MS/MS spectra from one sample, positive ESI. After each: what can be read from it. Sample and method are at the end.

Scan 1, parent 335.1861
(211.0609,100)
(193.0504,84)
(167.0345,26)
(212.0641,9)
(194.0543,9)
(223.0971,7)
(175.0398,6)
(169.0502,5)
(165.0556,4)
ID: C19H27O5+; most likely C19H26O5 as [M+H]+. No structure assigned. RT 7.2 min.
Peaks: 167.0345 C8H7O4+ | 169.0502 C8H9O4+ | 175.0398 C10H7O3+ | 193.0504 C10H9O4+ | 211.0609 C10H11O5+ | 223.0971 C12H15O4+

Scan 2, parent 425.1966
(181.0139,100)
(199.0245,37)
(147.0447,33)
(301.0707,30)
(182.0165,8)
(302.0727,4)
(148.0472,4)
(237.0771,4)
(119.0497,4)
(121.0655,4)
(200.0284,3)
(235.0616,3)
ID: C25H29O6+; most likely C25H28O6 as [M+H]+. No structure assigned. RT 7.3 min.
Peaks: 147.0447 C9H7O2+ | 181.0139 C8H5O5+ | 199.0245 C8H7O6+ | 237.0771 C12H13O5+ | 301.0707 C16H13O6+

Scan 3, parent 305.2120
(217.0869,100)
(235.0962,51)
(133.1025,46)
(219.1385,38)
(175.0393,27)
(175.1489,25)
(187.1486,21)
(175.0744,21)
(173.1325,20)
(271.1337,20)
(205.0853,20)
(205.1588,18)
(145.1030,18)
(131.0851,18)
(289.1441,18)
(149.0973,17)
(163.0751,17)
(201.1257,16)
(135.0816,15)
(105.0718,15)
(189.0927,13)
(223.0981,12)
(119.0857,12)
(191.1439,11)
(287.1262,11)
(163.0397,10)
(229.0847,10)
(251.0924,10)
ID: Ion formula probably C19H29O3+. RT 7.3 min.

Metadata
Source given for the study: food fermentation metagenome
MS platform: maXis
Preparation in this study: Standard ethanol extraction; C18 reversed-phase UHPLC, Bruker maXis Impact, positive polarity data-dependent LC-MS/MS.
Sample: method: maXis Impact, C18 RP-UHPLC, positive mode LC-MS/MS; material: Grain_mixtures_zoo_foods_other_plant; extract: ethanol; food description: Styrian Golding hops pellet; dose: 10 uL injection
Study: GFOP - Food - Plate4 fermented
Accession: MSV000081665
